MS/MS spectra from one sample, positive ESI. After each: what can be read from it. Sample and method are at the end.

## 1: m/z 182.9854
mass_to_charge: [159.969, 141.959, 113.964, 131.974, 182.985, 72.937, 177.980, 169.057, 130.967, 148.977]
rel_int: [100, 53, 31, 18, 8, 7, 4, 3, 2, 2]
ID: Reads as inorganic or metal-containing ion. It comes off at 39.4 min.

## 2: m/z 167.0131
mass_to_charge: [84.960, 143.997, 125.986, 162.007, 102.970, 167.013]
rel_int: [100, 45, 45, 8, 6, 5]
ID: Reads as inorganic or metal-containing ion. It comes off at 39.2 min.

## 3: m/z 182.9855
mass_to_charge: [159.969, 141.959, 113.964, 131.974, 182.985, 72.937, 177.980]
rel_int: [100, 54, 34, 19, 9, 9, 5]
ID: Reads as inorganic or metal-containing ion. It comes off at 39.2 min.

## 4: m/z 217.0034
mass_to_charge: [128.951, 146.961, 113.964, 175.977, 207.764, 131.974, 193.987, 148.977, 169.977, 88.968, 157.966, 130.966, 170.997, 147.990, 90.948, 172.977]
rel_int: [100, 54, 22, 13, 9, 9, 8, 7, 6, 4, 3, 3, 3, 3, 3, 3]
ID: Reads as inorganic or metal-containing ion. It comes off at 39.4 min.

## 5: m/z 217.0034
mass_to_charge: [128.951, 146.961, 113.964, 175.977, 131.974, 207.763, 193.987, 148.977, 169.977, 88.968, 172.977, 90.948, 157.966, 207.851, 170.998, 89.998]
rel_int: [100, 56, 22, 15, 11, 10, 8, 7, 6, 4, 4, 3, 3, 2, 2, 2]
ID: Reads as inorganic or metal-containing ion. It comes off at 39.5 min.

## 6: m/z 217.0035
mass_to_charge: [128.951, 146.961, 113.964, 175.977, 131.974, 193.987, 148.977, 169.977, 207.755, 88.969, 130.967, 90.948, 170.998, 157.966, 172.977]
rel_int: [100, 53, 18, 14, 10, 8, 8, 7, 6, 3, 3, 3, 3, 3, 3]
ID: Reads as inorganic or metal-containing ion. It comes off at 39.0 min.

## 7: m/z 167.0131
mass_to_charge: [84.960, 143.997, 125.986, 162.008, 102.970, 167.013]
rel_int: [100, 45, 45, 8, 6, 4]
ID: Reads as inorganic or metal-containing ion. It comes off at 39.1 min.

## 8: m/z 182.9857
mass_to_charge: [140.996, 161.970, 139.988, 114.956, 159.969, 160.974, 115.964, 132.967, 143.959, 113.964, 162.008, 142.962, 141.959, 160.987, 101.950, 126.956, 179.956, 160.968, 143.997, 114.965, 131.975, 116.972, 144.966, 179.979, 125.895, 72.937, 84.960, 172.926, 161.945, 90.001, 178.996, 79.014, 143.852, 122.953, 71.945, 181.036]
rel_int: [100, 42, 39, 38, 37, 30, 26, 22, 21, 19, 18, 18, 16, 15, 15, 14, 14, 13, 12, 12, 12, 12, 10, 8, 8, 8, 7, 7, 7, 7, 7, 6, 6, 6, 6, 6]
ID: Reads as inorganic or metal-containing ion. It comes off at 38.6 min.

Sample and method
Organism or sample type: Clavibacter michiganensis
Preparation in this study: Bacterial isolates cultured, extracted, and analysed by LC-MS on a Thermo Exactive mass spectrometer with Dionex UltiMate 3000 U-HPLC.
Strain: KRD186
Dataset: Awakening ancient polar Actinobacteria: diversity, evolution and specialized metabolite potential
